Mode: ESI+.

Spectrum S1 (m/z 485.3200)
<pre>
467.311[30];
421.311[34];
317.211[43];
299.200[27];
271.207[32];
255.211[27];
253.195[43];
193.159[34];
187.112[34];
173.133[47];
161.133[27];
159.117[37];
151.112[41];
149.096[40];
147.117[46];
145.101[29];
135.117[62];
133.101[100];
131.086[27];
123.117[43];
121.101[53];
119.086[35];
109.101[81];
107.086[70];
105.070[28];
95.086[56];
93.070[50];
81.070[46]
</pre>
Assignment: Precursor loses H2O to 467.311. Low-mass fragments fit 173.133 C13H17+, 161.133 C12H17+, 151.112 C10H15O+, 149.096 C10H13O+, 131.086 C10H11+, 123.117 C9H15+, 119.086 C9H11+, 109.101 C8H13+, 107.086 C8H11+, 105.070 C8H9+, 95.086 C7H11+, 93.070 C7H9+, 81.070 C6H9+. No formula scored well. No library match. Observed at 4.8 min.

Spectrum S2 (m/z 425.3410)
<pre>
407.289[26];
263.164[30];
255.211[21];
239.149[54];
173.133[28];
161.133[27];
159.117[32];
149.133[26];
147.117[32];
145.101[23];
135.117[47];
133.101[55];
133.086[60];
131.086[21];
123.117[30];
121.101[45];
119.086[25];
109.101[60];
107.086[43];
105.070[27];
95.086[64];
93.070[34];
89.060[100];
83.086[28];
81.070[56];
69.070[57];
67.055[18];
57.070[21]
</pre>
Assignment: Best ion formula, uncertain: C29H45O2+. Observed at 4.9 min.
Assigned peaks: m/z 255.211 C19H27+; m/z 173.133 C13H17+; m/z 161.133 C12H17+; m/z 149.133 C11H17+; m/z 131.086 C10H11+; m/z 123.117 C9H15+; m/z 119.086 C9H11+; m/z 109.101 C8H13+; m/z 107.086 C8H11+; m/z 105.070 C8H9+; m/z 95.086 C7H11+; m/z 93.070 C7H9+; m/z 83.086 C6H11+; m/z 81.070 C6H9+; m/z 69.070 C5H9+; m/z 67.055 C5H7+; m/z 57.070 C4H9+

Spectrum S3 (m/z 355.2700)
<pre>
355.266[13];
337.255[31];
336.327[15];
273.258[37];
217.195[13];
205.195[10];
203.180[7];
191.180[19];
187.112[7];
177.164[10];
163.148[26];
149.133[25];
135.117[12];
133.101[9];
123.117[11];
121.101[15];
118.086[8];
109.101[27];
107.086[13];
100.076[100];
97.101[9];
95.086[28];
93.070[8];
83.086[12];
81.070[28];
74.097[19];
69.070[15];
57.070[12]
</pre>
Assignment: Low-mass fragments fit 149.133 C11H17+, 123.117 C9H15+, 118.086 C5H12NO2+, 109.101 C8H13+, 107.086 C8H11+, 97.101 C7H13+, 95.086 C7H11+, 93.070 C7H9+, 83.086 C6H11+, 81.070 C6H9+, 74.097 C4H12N+, 69.070 C5H9+, 57.070 C4H9+. No formula scored well. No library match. Observed at 4.8 min.

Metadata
Source given for the study: environmental samples
Mass spectrometer: Q Exactive
Preparation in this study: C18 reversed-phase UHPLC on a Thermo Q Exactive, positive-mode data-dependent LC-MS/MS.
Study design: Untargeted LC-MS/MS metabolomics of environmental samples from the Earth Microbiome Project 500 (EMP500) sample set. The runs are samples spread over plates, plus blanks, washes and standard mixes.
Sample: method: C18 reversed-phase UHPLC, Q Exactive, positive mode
Data set: EMP 500 Metabolomics
Tags: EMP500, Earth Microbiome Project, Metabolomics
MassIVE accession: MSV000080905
